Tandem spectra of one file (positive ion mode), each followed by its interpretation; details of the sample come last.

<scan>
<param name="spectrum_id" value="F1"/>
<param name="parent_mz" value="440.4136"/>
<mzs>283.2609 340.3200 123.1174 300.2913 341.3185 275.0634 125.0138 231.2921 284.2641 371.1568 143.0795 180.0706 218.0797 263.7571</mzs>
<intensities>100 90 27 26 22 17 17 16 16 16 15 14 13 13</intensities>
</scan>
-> Ion formula probably C27H54NO3+. A better scan would help confirm this. Retention 6.0 min.

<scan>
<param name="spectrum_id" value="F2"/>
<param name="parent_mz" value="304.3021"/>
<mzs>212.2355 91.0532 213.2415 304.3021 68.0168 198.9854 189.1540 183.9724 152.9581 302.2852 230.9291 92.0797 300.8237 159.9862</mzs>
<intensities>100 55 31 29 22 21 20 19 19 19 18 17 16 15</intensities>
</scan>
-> Ion formula probably C21H38N+. Much of the strong signal is not assigned to this ion. Retention 5.4 min.

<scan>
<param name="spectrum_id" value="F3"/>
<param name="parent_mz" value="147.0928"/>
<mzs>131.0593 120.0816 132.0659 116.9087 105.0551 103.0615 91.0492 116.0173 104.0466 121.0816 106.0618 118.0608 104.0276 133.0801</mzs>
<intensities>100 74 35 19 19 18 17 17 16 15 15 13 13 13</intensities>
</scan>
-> [M+H]+ of C9H10N2; best candidate, uncertain: Dimethylbenzimidazole, Cc1cc2nc[nH]c2cc1C. Confidence 0.56. Retention 3.3 min.
Assigned peaks: m/z 131.0593 C8H7N2+ (loss of CH4); m/z 120.0816 C8H10N+ (loss of HCN)
Ranked candidates for C9H10N2 [M+H]+: Dimethylbenzimidazole, Cc1cc2nc[nH]c2cc1C, p=0.56; something else, p=0.44

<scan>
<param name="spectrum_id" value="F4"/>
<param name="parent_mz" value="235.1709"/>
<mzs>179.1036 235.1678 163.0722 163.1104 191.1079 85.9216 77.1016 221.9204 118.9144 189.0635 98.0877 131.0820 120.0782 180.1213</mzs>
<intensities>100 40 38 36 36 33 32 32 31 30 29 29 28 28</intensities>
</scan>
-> Ion formula probably C15H23O2+. A better scan would help confirm this. Much of the strong signal is not assigned to this ion. Retention 5.8 min.

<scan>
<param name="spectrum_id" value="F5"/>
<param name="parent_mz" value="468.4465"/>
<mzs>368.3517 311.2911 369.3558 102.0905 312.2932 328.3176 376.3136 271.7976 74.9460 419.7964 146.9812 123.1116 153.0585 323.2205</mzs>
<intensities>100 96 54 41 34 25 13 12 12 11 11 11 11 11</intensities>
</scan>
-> Tentatively CCCCCCCCCCCCCCCCCC(=O)OCCN1C(C)(C)CC(O)CC1(C)C or a related isomer (C29H57NO3, [M+H]+). A better scan would help confirm this. Confidence 0.67. Retention 6.4 min.
Assigned peaks: m/z 368.3517 C23H46NO2+; m/z 328.3176 C20H42NO2+; m/z 311.2911 C20H39O2+; m/z 102.0905 C5H12NO+
Ranked candidates for C29H57NO3 [M+H]+: CCCCCCCCCCCCCCCCCC(=O)OCCN1C(C)(C)CC(O)CC1(C)C, p=0.67; something else, p=0.33

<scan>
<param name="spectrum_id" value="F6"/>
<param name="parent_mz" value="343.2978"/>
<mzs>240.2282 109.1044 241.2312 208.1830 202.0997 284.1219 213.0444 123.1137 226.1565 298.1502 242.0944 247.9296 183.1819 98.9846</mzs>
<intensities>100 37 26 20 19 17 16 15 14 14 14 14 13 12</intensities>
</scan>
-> Ion formula probably C19H39N2O3+. Much of the strong signal is not assigned to this ion. Retention 4.7 min.

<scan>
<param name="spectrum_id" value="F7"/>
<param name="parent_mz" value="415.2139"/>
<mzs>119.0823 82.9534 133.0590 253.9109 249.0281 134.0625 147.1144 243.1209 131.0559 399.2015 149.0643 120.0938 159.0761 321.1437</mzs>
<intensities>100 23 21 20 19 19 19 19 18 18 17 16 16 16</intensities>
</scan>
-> Ion formula probably C24H31O6+. A better scan would help confirm this. Much of the strong signal is not assigned to this ion. Retention 5.5 min.

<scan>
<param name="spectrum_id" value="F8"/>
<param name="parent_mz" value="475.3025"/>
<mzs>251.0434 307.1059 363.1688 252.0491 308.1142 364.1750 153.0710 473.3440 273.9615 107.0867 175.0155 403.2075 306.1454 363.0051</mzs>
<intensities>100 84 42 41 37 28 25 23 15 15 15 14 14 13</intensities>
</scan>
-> [M+H]+ of C28H43O4P; best candidate, uncertain: bis(2,4-ditert-butylphenyl) hydrogen phosphate, CC(C)(C)c1ccc(OP(=O)(O)Oc2ccc(C(C)(C)C)cc2C(C)(C)C)c(C(C)(C)C)c1. A better scan would help confirm this. Confidence 0.54. Retention 7.6 min.
Assigned peaks: m/z 363.1688 C20H28O4P+; m/z 307.1059 C16H20O4P+; m/z 251.0434 C12H12O4P+; m/z 153.0710 C12H9+; m/z 107.0867 C8H11+
Ranked candidates for C28H43O4P [M+H]+: bis(2,4-ditert-butylphenyl) hydrogen phosphate, CC(C)(C)c1ccc(OP(=O)(O)Oc2ccc(C(C)(C)C)cc2C(C)(C)C)c(C(C)(C)C)c1, p=0.54; something else, p=0.46

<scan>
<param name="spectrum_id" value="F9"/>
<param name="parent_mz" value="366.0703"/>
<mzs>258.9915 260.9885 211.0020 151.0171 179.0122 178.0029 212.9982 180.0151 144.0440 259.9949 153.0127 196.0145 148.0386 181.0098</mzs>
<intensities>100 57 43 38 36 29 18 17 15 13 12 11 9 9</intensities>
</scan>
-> [M+H]+ of C16H16ClN3O3S: metolazone, Cc1ccccc1N1C(=O)c2cc(S(N)(=O)=O)c(Cl)cc2NC1C, or an isomer much like it. A better scan would help confirm this. Confidence 0.91. Retention 4.0 min.
Assigned peaks: m/z 260.9885 C12H6ClN2OS+; m/z 148.0386 C8H6NO2+; m/z 144.0440 C9H6NO+
Ranked candidates for C16H16ClN3O3S [M+H]+: metolazone, Cc1ccccc1N1C(=O)c2cc(S(N)(=O)=O)c(Cl)cc2NC1C, p=0.27; Cc1cccc(N2C(=O)c3cc(S(N)(=O)=O)c(Cl)cc3NC2C)c1, p=0.03; something else, p=0.70

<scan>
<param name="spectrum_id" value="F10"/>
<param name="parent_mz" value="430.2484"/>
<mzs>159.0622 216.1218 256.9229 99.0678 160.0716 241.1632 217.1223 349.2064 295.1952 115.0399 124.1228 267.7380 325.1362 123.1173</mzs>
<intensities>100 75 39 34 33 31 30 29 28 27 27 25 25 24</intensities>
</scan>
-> Ion formula probably C21H36NO8+. A better scan would help confirm this. Retention 3.4 min.

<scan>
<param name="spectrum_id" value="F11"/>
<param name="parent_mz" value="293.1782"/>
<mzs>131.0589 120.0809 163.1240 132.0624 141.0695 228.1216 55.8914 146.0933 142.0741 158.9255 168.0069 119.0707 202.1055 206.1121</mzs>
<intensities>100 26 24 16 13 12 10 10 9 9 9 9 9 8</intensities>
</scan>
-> Ion formula probably C18H21N4+. Confidence 0.60. Retention 3.3 min.
Assigned peaks: m/z 163.1240 C10H15N2+; m/z 141.0695 C11H9+; m/z 131.0589 C8H7N2+; m/z 120.0809 C8H10N+

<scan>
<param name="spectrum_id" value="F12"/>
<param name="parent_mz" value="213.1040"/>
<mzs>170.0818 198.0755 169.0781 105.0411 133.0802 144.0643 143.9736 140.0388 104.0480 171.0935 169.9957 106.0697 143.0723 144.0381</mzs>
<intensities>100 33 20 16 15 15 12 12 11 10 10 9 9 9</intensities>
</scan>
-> C13H13N2O+; most likely C13H12N2O as [M+H]+. No structure assigned. Much of the strong signal is not assigned to this ion. Retention 3.6 min.

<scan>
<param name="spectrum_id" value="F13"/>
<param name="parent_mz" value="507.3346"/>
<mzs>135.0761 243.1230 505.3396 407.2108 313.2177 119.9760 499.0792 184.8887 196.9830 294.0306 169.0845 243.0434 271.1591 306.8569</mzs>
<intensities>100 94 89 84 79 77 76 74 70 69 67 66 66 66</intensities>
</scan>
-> Ion formula probably C29H47O7+. A better scan would help confirm this. Much of the strong signal is not assigned to this ion. Retention 6.2 min.

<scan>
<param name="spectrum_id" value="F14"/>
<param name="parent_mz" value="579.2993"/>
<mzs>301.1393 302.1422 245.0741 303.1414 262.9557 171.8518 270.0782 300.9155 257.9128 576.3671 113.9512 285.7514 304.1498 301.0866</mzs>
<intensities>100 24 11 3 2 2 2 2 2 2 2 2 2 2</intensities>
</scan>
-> Ion formula probably C32H44NaO8+. A better scan would help confirm this. Confidence 0.82. Retention 6.1 min.
Ranked candidates for C16H22O4 [2M+Na]+: Dibutyl phthalate, CCCCOC(=O)c1ccccc1C(=O)OCCCC, p=0.30; Diisobutyl phthalate, CC(C)COC(=O)c1ccccc1C(=O)OCC(C)C, p=0.10; something else, p=0.60

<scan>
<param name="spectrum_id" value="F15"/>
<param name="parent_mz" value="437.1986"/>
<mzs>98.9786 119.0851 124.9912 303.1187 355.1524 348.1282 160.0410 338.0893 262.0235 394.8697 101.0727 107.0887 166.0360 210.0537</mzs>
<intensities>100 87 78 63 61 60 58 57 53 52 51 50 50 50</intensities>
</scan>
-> Ion formula probably C24H30NaO6+. Another ion of the same compound would help confirm this. Retention 5.2 min.

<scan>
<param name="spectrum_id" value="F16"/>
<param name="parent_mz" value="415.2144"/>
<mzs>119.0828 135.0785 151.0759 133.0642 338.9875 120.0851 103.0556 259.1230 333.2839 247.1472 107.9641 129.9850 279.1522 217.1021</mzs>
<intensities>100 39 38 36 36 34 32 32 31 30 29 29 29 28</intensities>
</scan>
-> Ion formula C24H31O6+; adduct and structure open. A better scan would help confirm this. Much of the strong signal is not assigned to this ion. Retention 5.2 min.

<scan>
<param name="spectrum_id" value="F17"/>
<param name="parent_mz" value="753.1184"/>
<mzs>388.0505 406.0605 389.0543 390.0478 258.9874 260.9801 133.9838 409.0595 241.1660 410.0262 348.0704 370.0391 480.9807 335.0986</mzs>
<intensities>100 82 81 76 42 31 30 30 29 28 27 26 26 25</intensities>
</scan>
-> Tentatively metolazone, Cc1ccccc1N1C(=O)c2cc(S(N)(=O)=O)c(Cl)cc2NC1C or a related isomer (C16H16ClN3O3S, [2M+Na]+). Another ion of the same compound would help confirm this. Confidence 0.63. Retention 4.1 min.

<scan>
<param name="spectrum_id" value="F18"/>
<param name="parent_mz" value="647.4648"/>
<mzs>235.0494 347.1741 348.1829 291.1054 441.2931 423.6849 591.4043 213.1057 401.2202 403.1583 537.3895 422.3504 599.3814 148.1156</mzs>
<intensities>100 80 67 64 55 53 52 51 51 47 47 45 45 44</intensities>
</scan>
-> Ion formula probably C42H64O3P+. A better scan would help confirm this. Retention 7.5 min.

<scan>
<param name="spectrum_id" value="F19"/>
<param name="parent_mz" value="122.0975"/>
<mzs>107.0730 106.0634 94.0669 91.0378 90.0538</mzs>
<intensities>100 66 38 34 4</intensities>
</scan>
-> C8H12N+; most likely C8H11N as [M+H]+. No structure assigned. Confidence 0.82. Retention 7.6 min.
Assigned peaks: m/z 106.0634 C7H8N+ (loss of CH4)

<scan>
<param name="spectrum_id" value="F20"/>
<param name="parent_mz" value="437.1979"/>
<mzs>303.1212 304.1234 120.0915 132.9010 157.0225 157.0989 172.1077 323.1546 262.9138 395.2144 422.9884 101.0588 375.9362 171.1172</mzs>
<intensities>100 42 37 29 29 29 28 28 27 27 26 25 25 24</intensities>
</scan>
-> Ion formula probably C24H30NaO6+. Another ion of the same compound would help confirm this. Much of the strong signal is not assigned to this ion. Retention 5.2 min.

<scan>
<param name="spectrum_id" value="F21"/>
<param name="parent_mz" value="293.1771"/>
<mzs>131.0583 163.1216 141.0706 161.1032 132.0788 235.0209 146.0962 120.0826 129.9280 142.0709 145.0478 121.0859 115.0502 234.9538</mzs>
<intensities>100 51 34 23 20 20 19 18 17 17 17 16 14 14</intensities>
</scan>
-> Ion formula probably C18H21N4+. Much of the strong signal is not assigned to this ion. Retention 3.3 min.

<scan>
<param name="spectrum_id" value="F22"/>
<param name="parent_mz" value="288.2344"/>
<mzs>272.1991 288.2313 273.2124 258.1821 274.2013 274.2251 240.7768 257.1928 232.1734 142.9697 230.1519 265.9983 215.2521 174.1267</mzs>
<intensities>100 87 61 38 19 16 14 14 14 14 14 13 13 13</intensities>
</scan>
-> Ion formula probably C19H30NO+. A better scan would help confirm this. Much of the strong signal is not assigned to this ion. Retention 7.3 min.

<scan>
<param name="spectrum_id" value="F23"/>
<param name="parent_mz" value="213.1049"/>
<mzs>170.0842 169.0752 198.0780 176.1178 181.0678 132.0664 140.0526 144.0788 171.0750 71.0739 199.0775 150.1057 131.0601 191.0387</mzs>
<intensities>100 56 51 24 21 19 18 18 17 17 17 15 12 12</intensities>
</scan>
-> C13H13N2O+; most likely C13H12N2O as [M+H]+. No structure assigned. A better scan would help confirm this. Confidence 0.81. Retention 3.5 min.
Assigned peaks: m/z 169.0752 C11H9N2+ (loss of C2H4O); m/z 144.0788 C10H10N+ (loss of C3H3NO); m/z 131.0601 C8H7N2+ (loss of C5H6O)
Ranked candidates for C13H12N2O [M+H]+: Harmine, COc1ccc2c(c1)[nH]c1c(C)nccc12, p=0.27; 6-Methoxyharman, COc1ccc2[nH]c3c(C)nccc3c2c1, p=0.07; something else, p=0.66

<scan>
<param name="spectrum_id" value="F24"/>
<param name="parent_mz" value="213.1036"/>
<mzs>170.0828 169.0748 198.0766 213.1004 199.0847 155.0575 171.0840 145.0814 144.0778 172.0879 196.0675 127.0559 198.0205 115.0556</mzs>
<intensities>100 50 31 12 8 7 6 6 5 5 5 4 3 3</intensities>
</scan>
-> Likely Harmine, COc1ccc2c(c1)[nH]c1c(C)nccc12 (C13H12N2O, [M+H]+). Class: Harmala alkaloids. Confidence 0.85. Retention 3.1 min.
Assigned peaks: m/z 213.1004 C13H13N2O+ (precursor); m/z 199.0847 C12H11N2O+ (loss of CH2); m/z 169.0748 C11H9N2+ (loss of C2H4O)
Ranked candidates for C13H12N2O [M+H]+: Harmine, COc1ccc2c(c1)[nH]c1c(C)nccc12, p=0.85; something else, p=0.15

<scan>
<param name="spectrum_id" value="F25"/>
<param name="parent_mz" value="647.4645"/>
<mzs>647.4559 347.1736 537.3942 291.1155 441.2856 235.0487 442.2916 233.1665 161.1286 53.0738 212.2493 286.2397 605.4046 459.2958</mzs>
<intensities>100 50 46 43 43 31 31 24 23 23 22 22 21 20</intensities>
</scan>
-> Ion formula probably C42H64O3P+. A better scan would help confirm this. Retention 7.5 min.

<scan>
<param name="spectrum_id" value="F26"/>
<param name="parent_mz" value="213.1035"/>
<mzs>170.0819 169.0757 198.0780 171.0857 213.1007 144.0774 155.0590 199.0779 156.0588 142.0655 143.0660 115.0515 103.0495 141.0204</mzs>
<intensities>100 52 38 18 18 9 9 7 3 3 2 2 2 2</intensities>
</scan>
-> Likely Harmine, COc1ccc2c(c1)[nH]c1c(C)nccc12 (C13H12N2O, [M+H]+). Confidence 0.86. Retention 3.2 min.
Assigned peaks: m/z 213.1007 C13H13N2O+ (precursor); m/z 169.0757 C11H9N2+ (loss of C2H4O); m/z 155.0590 C10H7N2+ (loss of C3H6O)
Ranked candidates for C13H12N2O [M+H]+: Harmine, COc1ccc2c(c1)[nH]c1c(C)nccc12, p=0.86; something else, p=0.14

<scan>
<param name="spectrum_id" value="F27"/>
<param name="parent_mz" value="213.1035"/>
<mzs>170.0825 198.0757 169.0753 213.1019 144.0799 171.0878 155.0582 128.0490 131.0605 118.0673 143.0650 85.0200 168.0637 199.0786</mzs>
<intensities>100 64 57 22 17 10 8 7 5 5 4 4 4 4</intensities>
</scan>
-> Likely Harmine, COc1ccc2c(c1)[nH]c1c(C)nccc12 (C13H12N2O, [M+H]+). Confidence 0.86. Retention 3.1 min.
Assigned peaks: m/z 213.1019 C13H13N2O+ (precursor); m/z 169.0753 C11H9N2+ (loss of C2H4O); m/z 155.0582 C10H7N2+ (loss of C3H6O); m/z 144.0799 C10H10N+ (loss of C3H3NO); m/z 131.0605 C8H7N2+ (loss of C5H6O); m/z 128.0490 C9H6N+ (loss of C4H7NO)
Ranked candidates for C13H12N2O [M+H]+: Harmine, COc1ccc2c(c1)[nH]c1c(C)nccc12, p=0.86; something else, p=0.14

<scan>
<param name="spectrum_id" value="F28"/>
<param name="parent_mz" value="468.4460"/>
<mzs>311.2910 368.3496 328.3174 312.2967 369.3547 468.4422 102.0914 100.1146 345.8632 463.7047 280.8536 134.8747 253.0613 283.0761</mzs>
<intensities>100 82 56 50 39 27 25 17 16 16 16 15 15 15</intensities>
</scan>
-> Ion formula C29H58NO3+; adduct and structure open. A better scan would help confirm this. Much of the strong signal is not assigned to this ion. Retention 6.4 min.

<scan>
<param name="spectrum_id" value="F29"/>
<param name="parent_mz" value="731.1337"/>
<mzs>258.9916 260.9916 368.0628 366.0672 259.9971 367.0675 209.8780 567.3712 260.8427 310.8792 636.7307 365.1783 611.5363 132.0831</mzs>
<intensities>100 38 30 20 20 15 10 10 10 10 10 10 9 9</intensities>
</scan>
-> Tentatively metolazone, Cc1ccccc1N1C(=O)c2cc(S(N)(=O)=O)c(Cl)cc2NC1C or a related isomer (C16H16ClN3O3S, [2M+H]+). Another ion of the same compound would help confirm this. Confidence 0.63. Retention 4.0 min.
Assigned peaks: m/z 132.0831 C6H14NS+

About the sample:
Instrument: maXis
Preparation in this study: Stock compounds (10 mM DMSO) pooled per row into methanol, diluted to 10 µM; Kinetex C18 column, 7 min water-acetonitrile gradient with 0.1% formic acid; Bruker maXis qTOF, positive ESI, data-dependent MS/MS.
Sample metadata: dose: 10 µM; run type: standard; extract: methanol
Data set: NIH Pharmacologically Active Library
